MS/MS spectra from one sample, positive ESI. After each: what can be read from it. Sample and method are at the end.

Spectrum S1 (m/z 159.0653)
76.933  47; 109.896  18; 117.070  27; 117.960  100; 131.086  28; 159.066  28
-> Tentative composition C7H11O4+. A better scan would help confirm this. Retention time: 182 s.

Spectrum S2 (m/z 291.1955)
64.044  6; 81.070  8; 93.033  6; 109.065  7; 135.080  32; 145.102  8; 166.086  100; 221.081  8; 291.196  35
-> Tentative composition C18H27O3+. Some main peaks are unassigned, so the spectrum may be mixed. Retention time: 183 s.

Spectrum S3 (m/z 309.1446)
53.076  4; 71.086  25 C5H11+; 79.055  4 C6H7+; 81.070  7 C6H9+; 99.080  11 C6H11O+; 126.091  9 C7H12NO+; 139.050  23 C6H7N2O2+; 151.075  6 C9H11O2+; 166.086  7 C9H12NO2+; 228.048  19; 229.053  5; 291.135  4; 291.169  5; 309.143  100 precursor
-> Likely formula C15H20N2O5 ([M+H]+, ion C15H21N2O5+). A better scan would help confirm this. Estimated probability 0.89. Retention time: 186 s.

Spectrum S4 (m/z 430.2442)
99.044  6 C5H7O2+; 115.039  19 C5H7O3+; 123.117  27 C9H15+; 152.037  5; 159.065  12 C7H11O4+; 166.084  6; 216.123  100 C10H18NO4+; 245.763  5; 263.113  5 C11H19O7+; 285.834  6; 326.923  5; 366.147  5; 414.496  6; 430.245  24 precursor
-> [M+H]+ of C21H35NO8, probably COC(=O)CCC(=O)OCCN1C(C)(C)CC(OC(=O)CCC(=O)OC)CC1(C)C. Estimated probability 0.74. Retention time: 186 s.
Possible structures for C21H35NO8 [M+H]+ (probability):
- COC(=O)CCC(=O)OCCN1C(C)(C)CC(OC(=O)CCC(=O)OC)CC1(C)C: 0.74
- something else: 0.26

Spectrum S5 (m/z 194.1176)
58.066  21 C3H8N+; 71.952  12; 111.968  5; 130.989  3; 135.044  62 C8H7O2+; 136.047  3; 194.117  100 precursor
-> Likely formula C11H16NO2 ([M]+, ion C11H16NO2+). Estimated probability 0.81. Retention time: 186 s.
Possible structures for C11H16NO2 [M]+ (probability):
- (4-carboxyphenyl)methyl-trimethylazanium, C[N+](C)(C)Cc1ccc(C(=O)O)cc1: 0.48
- (3-carboxyphenyl)methyl-trimethylazanium, C[N+](C)(C)Cc1cccc(C(=O)O)c1: 0.03
- something else: 0.49

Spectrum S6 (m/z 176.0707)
130.065  100 C9H8N+ indolylmethyl (quinolinium); 176.070  20 precursor
-> [M+H]+ of C10H9NO2, probably Indole-3-acetic acid, O=C(O)Cc1c[nH]c2ccccc12. Class: Indoles and derivatives. Estimated probability 0.76. Retention time: 190 s.
Possible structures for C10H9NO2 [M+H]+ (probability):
- Indole-3-acetic acid, O=C(O)Cc1c[nH]c2ccccc12: 0.76
- something else: 0.24

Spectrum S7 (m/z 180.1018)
56.965  17; 97.991  6; 110.096  2 C7H12N+; 116.002  4; 116.972  3; 120.081  14 C8H10N+; 121.089  8 C8H11N+•; 134.012  2; 134.096  2 C9H12N+; 136.112  3 C9H14N+; 138.091  15 C8H12NO+; 140.068  2; 162.091  6 C10H12NO+; 180.102  100 precursor
-> Composition C10H14NO2+; not identified further. Estimated probability 0.99. Retention time: 196 s.

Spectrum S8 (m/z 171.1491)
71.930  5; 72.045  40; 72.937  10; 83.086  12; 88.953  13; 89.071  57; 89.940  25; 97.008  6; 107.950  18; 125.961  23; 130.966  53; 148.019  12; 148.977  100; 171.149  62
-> Tentative composition C9H19N2O+. Some main peaks are unassigned, so the spectrum may be mixed. Retention time: 197 s.

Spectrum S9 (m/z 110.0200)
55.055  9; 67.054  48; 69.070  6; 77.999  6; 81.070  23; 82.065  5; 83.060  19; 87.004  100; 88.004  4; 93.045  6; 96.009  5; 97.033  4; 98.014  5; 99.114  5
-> Probably not a sample metabolite as such: magnesium adduct ion, MgC2H4N3O+. A better scan would help confirm this. Estimated probability 0.90. Retention time: 198 s.

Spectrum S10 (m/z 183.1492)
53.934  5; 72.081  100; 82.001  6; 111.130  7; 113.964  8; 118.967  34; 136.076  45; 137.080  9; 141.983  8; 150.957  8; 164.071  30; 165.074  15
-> Composition C10H19N2O+; not identified further. Some main peaks are unassigned, so the spectrum may be mixed. Retention time: 200 s.

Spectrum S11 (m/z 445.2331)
72.081  60 C4H10N+; 137.060  58 C8H9O2+; 179.071  12 C10H11O3+; 250.144  100 C14H20NO3+; 251.148  5; 267.170  80 C14H23N2O3+; 445.234  21 precursor
-> Tentatively JBIR-94, COc1cc(CCC(=O)NCCCCNC(=O)CCc2ccc(O)c(OC)c2)ccc1O (C24H32N2O6, [M+H]+). Class: Phenols. Estimated probability 0.70. Retention time: 202 s.
Possible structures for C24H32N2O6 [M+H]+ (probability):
- JBIR-94, COc1cc(CCC(=O)NCCCCNC(=O)CCc2ccc(O)c(OC)c2)ccc1O: 0.70
- something else: 0.30

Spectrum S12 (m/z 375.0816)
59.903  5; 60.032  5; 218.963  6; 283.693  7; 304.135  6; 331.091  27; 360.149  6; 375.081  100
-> Neutral losses: CO2 to 331.091. Candidate ion formulas, none certain: C17H15N2O8+ (score 0.18, explains 38%). Retention time: 204 s.

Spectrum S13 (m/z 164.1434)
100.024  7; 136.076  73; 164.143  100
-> Composition C11H18N+; not identified further. Retention time: 207 s.

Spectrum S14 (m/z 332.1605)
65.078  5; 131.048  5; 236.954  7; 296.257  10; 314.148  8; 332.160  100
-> Tentative composition C17H22N3O4+. A better scan would help confirm this. Retention time: 209 s.

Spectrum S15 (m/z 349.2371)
81.070  9 C6H9+; 105.070  10 C8H9+; 109.101  8 C8H13+; 119.086  12 C9H11+; 121.101  8 C9H13+; 146.960  7; 187.927  7; 313.215  12 C21H29O2+; 331.225  13; 349.239  100 precursor
-> Likely formula C21H32O4 ([M+H]+, ion C21H33O4+). Estimated probability 0.70. Retention time: 210 s.
Possible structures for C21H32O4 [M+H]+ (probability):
- CC(=O)C1(O)CCC2C3CCC4CC(O)CCC4(C)C3C(=O)CC21C: 0.41
- Alfadolone, CC12CC(=O)C3C(CCC4CC(O)CCC43C)C1CCC2C(=O)CO: 0.29
- CC(=O)C1=CCC2C3CCC4C(O)C(O)C(O)CC4(C)C3CCC12C: 0.05
- something else: 0.25

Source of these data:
Organism: Rattus
Mass spectrometer: Q Exactive
Preparation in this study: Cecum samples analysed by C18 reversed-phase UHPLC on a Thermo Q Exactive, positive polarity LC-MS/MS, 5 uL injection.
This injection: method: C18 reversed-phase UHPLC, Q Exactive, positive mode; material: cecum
Data set: SEED - Rat Cecum
